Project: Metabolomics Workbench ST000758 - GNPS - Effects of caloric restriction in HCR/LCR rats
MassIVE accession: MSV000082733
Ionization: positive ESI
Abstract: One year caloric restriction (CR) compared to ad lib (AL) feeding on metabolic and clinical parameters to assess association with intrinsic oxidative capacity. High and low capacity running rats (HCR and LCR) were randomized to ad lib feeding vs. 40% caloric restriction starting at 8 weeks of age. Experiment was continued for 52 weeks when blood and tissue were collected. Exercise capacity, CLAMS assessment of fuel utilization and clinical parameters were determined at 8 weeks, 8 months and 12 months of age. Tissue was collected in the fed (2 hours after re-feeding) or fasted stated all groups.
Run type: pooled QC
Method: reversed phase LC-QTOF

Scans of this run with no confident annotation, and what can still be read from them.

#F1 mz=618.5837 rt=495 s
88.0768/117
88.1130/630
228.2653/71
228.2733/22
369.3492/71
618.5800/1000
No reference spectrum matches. Ranked ion formulas (unconfirmed): C40H76NO3+ 0.22. Small ions: 88.1130 C5H14N+.

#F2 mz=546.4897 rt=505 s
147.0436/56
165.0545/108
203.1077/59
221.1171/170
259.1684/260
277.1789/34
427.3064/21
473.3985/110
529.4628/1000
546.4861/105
[M+NH4]+ of C35H60O3; a weak lead is CCCCCCCCCCCCCCCCCCOC(=O)C=Cc1cc(C(C)(C)C)c(O)c(C(C)(C)C)c1 or something close to it.
Possible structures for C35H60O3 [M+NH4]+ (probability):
CCCCCCCCCCCCCCCCCCOC(=O)C=Cc1cc(C(C)(C)C)c(O)c(C(C)(C)C)c1 (0.67)
not listed (0.33)
Peak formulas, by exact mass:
147.0436 = C9H7O2+
165.0545 = C9H9O3+
203.1077 = C13H15O2+
221.1171 = C13H17O3+
473.3985 = C31H53O3+ (loss of C4H11N)
529.4628 = C35H61O3+ (loss of NH3)
546.4861 = C35H64NO3+ (precursor)

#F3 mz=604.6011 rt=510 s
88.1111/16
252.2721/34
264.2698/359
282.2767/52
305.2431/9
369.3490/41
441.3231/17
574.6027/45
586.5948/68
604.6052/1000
The ion is C40H78NO2+. Class: Sphingolipids. A better scan would help confirm this.
Peak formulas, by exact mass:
264.2698 = C18H34N+
586.5948 = C40H76NO+ (loss of H2O)
604.6052 = C40H78NO2+ (precursor)

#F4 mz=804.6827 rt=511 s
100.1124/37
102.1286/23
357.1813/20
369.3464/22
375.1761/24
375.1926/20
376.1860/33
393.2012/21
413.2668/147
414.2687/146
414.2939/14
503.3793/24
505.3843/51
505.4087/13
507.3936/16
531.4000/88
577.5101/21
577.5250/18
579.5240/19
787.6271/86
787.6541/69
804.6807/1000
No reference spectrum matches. Formula: undetermined. Small ions: 102.1286 C6H16N+, 100.1124 C6H14N+.

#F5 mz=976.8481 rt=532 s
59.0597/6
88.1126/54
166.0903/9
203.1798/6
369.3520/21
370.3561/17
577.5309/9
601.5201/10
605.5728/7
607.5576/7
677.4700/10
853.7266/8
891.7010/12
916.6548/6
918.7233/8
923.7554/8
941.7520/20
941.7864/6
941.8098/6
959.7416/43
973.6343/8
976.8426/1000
Best ion formula, uncertain: C60H112NO8+. What was isolated is the M+2 isotope of that ion.

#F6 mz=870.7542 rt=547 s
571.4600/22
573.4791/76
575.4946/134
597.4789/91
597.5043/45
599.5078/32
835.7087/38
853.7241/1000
The ion is C55H100NO6+.

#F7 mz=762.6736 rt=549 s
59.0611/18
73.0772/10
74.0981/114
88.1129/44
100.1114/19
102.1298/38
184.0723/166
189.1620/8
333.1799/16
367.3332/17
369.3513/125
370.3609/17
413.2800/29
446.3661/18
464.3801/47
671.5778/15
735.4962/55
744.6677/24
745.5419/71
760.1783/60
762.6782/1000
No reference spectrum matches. Formula: undetermined. Losses from the precursor: H2O to 744.6677. Small ions: 88.1129 C5H14N+, 59.0611 C2H7N2+.

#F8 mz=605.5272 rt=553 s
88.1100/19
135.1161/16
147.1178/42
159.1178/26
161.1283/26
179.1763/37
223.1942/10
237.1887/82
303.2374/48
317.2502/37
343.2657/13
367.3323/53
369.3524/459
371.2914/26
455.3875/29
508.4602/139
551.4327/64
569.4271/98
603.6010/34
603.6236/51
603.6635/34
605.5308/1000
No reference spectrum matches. Formula: undetermined. Small ions: 159.1178 C12H15+, 147.1178 C11H15+.

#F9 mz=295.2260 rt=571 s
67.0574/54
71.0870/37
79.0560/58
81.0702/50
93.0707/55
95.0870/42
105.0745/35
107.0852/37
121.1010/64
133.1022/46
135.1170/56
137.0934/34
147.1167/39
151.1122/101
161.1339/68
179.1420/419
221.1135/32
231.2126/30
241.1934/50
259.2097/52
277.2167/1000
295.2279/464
Ion C18H31O3+, likely [M+H]+ of C18H30O3; structure open.
Peak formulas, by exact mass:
81.0702 = C6H9+
93.0707 = C7H9+
121.1010 = C9H13+
133.1022 = C10H13+
135.1170 = C10H15+
151.1122 = C10H15O+
161.1339 = C12H17+
277.2167 = C18H29O2+ (loss of H2O)
295.2279 = C18H31O3+ (precursor)

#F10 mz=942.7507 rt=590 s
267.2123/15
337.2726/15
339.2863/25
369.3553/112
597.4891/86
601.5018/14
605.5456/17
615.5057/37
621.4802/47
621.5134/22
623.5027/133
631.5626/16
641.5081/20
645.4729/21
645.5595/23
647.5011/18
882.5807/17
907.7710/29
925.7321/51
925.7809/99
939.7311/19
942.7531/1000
The ion is C61H100NO6+. A better scan would help confirm this.

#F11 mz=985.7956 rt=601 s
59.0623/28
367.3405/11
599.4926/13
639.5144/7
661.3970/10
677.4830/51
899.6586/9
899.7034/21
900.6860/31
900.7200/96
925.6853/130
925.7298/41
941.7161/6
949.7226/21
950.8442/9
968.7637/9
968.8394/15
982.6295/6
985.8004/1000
Best ion formula, uncertain: C63H105N2O6+. Another ion of the same compound would help confirm this.

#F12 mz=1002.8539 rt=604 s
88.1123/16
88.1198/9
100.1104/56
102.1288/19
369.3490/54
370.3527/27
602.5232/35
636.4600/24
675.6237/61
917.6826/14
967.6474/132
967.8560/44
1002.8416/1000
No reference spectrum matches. Formula: undetermined. Small ions: 102.1288 C6H16N+, 88.1123 C5H14N+.

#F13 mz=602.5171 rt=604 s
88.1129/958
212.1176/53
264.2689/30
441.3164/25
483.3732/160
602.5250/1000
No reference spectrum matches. Ranked ion formulas (unconfirmed): C38H68NO4+ 0.09. Small ions: 88.1129 C5H14N+.

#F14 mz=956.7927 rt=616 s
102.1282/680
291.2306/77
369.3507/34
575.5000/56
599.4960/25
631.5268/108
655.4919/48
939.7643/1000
Best ion formula, uncertain: C59H106NO8+.
Peak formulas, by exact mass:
939.7643 = C59H103O8+ (loss of NH3)

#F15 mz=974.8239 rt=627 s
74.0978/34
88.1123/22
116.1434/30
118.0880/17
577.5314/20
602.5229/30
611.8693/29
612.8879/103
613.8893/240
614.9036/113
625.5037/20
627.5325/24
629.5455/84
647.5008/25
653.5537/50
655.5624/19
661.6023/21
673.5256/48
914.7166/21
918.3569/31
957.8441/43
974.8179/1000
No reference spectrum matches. Formula: undetermined. Small ions: 116.1434 C7H18N+, 88.1123 C5H14N+.

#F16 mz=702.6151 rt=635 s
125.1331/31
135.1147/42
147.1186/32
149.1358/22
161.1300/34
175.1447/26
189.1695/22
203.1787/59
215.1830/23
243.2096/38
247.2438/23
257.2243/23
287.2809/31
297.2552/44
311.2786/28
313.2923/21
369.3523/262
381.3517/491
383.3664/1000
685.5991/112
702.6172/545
The ion is C48H80NO2+. A better scan would help confirm this.

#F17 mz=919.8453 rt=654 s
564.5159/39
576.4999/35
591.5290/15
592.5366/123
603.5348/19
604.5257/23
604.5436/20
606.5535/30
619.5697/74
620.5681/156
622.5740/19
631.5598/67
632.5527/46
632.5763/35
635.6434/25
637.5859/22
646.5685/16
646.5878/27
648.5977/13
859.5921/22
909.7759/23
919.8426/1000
Best ion formula, uncertain: C57H111N2O6+. Another ion of the same compound would help confirm this.

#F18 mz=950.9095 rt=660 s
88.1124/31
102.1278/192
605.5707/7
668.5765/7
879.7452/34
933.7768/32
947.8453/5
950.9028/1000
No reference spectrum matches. Formula: undetermined. Small ions: 102.1278 C6H16N+, 88.1124 C5H14N+.

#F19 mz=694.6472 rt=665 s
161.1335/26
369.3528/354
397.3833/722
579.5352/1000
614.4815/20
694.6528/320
Best ion formula, uncertain: C47H84NO2+. A better scan would help confirm this.
Peak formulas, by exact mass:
369.3528 = C27H45+
397.3833 = C29H49+
694.6528 = C47H84NO2+ (precursor)

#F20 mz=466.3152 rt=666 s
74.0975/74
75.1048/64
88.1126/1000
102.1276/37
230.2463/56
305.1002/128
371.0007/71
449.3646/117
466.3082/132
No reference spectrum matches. Ranked ion formulas (unconfirmed): C26H44NO6+ 0.18. Small ions: 88.1126 C5H14N+.

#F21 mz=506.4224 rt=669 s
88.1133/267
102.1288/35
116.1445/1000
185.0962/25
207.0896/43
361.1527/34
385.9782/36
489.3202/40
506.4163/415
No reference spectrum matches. Ranked ion formulas (unconfirmed): C31H56NO4+ 0.27. Small ions: 116.1445 C7H18N+.

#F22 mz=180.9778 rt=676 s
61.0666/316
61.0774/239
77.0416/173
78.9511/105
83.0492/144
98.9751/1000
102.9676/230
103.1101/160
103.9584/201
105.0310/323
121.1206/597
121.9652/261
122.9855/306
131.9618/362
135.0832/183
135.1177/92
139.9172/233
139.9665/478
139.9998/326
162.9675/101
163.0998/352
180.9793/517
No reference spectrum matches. Formula: undetermined. Losses from the precursor: H2O to 162.9675.
